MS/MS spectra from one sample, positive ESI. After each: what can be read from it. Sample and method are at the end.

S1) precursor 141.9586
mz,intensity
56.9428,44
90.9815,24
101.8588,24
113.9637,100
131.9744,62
Reads as inorganic or metal-containing ion. Confidence 0.65. Observed at 7.8 min. Energy setting: 30.

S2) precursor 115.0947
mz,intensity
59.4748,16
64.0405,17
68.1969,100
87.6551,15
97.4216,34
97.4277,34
Tentative composition C6H12NO+. The selected precursor is its M+1 isotope peak. Observed at 7.9 min. Energy setting: 30.

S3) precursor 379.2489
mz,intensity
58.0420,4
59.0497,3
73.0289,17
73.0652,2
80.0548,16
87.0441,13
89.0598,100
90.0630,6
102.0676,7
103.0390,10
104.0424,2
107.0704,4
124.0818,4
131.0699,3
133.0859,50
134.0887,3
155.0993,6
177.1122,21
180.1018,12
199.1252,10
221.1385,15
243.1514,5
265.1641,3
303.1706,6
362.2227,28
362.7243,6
Reads as multiply charged ion. This ion alone may not settle the call. Confidence 0.90. Observed at 7.9 min. Energy setting: 30.

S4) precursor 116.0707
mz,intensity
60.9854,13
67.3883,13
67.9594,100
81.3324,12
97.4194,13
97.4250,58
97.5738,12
Composition C5H10NO2+; not identified further. Possibly formed in the source. Much of the strong signal is not assigned to this ion. The spectrum may be mixed. Observed at 7.5 min. Energy setting: 30.

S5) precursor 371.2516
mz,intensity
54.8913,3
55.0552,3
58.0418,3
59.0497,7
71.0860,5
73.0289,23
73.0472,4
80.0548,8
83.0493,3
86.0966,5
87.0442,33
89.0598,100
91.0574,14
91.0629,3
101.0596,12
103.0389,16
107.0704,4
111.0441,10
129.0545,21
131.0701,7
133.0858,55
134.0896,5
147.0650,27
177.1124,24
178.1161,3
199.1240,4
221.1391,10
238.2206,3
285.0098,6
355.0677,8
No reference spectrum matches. No formula scored well. Fragments with one fitting formula: 131.0701 C6H11O3+, 129.0545 C6H9O3+, 111.0441 C6H7O2+, 103.0389 C4H7O3+, 101.0596 C5H9O2+, 89.0598 C4H9O2+, 87.0442 C4H7O2+, 86.0966 C5H12N+, 73.0289 C3H5O2+, 59.0497 C3H7O+. The spectrum may be mixed. Observed at 7.6 min. Energy setting: 30.

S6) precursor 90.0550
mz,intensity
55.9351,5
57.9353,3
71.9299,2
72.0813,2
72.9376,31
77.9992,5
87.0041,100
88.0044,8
Composition C3H8NO2+; not identified further. Much of the strong signal is not assigned to this ion. The spectrum may be mixed. Observed at 8.0 min. Energy setting: 30.

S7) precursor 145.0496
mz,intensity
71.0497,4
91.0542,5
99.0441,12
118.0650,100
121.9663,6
Composition C6H9O4+; not identified further. Much of the strong signal is not assigned to this ion. Observed at 8.0 min. Energy setting: 30.

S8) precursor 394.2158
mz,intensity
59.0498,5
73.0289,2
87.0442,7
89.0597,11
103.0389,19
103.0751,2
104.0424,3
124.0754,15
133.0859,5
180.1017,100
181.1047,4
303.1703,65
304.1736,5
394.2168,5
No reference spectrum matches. Tentative formulas, best first: C20H32N3O3S+ (score 0.80, explains 86%). The first would be C20H31N3O3S as [M+H]+. Assuming C20H32N3O3S+: assigned ions: 303.1703 C17H23N2O3+, 180.1017 C10H14NO2+, 124.0754 C7H10NO+, 103.0389 C4H7O3+, 87.0442 C4H7O2+, 59.0498 C3H7O+. The spectrum may be mixed. Observed at 8.0 min. Energy setting: 30.

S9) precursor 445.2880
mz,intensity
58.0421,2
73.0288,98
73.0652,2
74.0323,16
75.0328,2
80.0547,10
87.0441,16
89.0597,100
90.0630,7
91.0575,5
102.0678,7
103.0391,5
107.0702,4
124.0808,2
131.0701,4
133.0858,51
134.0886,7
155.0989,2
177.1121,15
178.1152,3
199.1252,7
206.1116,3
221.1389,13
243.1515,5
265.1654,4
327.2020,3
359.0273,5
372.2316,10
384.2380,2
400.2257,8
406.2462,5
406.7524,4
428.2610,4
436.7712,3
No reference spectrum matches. No formula scored well. Fragments with one fitting formula: 89.0597 C4H9O2+, 87.0441 C4H7O2+, 73.0288 C3H5O2+. The spectrum may be mixed. Observed at 8.1 min. Energy setting: 30.

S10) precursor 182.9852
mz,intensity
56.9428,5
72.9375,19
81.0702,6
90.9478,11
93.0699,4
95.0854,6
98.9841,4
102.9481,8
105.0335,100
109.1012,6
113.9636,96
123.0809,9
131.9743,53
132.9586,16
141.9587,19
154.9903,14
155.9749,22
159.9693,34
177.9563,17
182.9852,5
Reads as inorganic or metal-containing ion. Confidence 0.80. Observed at 7.7 min. Energy setting: 30.

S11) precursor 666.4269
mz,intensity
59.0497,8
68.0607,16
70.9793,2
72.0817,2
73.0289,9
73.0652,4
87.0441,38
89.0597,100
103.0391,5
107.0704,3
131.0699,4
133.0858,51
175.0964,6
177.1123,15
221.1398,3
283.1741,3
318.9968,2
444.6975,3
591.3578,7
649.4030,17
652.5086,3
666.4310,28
C29H64NO15+; most likely C29H60O15 as [M+NH4]+. No structure assigned. Likely class: Organooxygen compounds. Confidence 0.80. Observed at 7.9 min. Energy setting: 30.
Chance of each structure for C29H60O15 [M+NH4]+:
- 16% COCCOCCOCCOCCOCCOCCOCCOCCOCCOCCOCCOCCOCCOCCO
- 6% OCCOCCOCCOCCOCCOCCOCCCOCCOCCOCCOCCOCCOCCOCCO (in silico)
- 78% something else
Peak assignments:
- m/z 666.4310 precursor
- m/z 649.4030 C29H61O15+ (NH3 lost)
- m/z 591.3578 C26H55O14+ (C3H9NO lost)
- m/z 177.1123 C8H17O4+
- m/z 175.0964 C8H15O4+
- m/z 131.0699 C6H11O3+
- m/z 103.0391 C4H7O3+
- m/z 89.0597 C4H9O2+
- m/z 87.0441 C4H7O2+
- m/z 73.0289 C3H5O2+
- m/z 59.0497 C3H7O+

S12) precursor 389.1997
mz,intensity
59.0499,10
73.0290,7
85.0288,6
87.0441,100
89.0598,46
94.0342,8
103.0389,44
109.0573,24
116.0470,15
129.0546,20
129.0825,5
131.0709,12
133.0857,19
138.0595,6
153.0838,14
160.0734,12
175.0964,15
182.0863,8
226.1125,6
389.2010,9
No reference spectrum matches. No formula scored well. Fragments with one fitting formula: 131.0709 C6H11O3+, 129.0546 C6H9O3+, 103.0389 C4H7O3+, 89.0598 C4H9O2+, 87.0441 C4H7O2+, 85.0288 C4H5O2+, 73.0290 C3H5O2+. Observed at 8.1 min. Energy setting: 30.

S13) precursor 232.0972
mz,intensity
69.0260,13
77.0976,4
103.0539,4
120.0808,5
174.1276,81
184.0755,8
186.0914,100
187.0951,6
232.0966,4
Tentative composition C13H14NO3+. Confidence 0.79. Observed at 7.6 min. Energy setting: 30.
Peak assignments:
- m/z 232.0966 precursor
- m/z 186.0914 C12H12NO+ (CH2O2 lost)
- m/z 184.0755 C12H10NO+ (CH4O2 lost)
- m/z 120.0808 C8H10N+ (C5H4O3 lost)
- m/z 103.0539 C8H7+ (C5H7NO3 lost)

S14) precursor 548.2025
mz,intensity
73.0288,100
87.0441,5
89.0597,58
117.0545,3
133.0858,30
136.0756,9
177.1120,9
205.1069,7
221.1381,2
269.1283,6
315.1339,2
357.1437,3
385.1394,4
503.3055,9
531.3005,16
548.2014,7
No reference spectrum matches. Tentative formulas, best first: C29H30N3O8+ (score 0.14, explains 88%). Fragments with one fitting formula: 136.0756 C8H10NO+, 89.0597 C4H9O2+, 73.0288 C3H5O2+. The spectrum may be mixed. Observed at 7.7 min. Energy setting: 30.

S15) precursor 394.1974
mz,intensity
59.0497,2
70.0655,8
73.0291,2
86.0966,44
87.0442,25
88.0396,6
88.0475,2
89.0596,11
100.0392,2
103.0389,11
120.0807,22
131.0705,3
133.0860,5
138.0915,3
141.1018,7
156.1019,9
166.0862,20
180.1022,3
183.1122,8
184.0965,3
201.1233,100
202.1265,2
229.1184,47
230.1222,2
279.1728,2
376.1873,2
Tentatively Asp-Ile-Phe, CCC(C)C(NC(=O)C(N)CC(=O)O)C(=O)NC(Cc1ccccc1)C(=O)O or a related isomer (C19H27N3O6, [M+H]+). Confidence 0.50. Observed at 7.6 min. Energy setting: 30.
Chance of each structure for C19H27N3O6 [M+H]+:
- 50% Asp-Ile-Phe, CCC(C)C(NC(=O)C(N)CC(=O)O)C(=O)NC(Cc1ccccc1)C(=O)O
- 7% Asp-Leu-Phe, CC(C)CC(NC(=O)C(N)CC(=O)O)C(=O)NC(Cc1ccccc1)C(=O)O
- 43% something else
Peak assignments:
- m/z 229.1184 C10H17N2O4+ (C9H11NO2 lost)
- m/z 201.1233 C9H17N2O3+ (C10H11NO3 lost)
- m/z 183.1122 C9H15N2O2+
- m/z 166.0862 C9H12NO2+
- m/z 156.1019 C8H14NO2+
- m/z 141.1018 C7H13N2O+
- m/z 120.0807 C8H10N+
- m/z 103.0389 C4H7O3+
- m/z 89.0596 C4H9O2+
- m/z 88.0396 C3H6NO2+
- m/z 87.0442 C4H7O2+
- m/z 86.0966 C5H12N+
- m/z 70.0655 C4H8N+

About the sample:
MS platform: Thermo Scientific Q Exactive Plus
Accession: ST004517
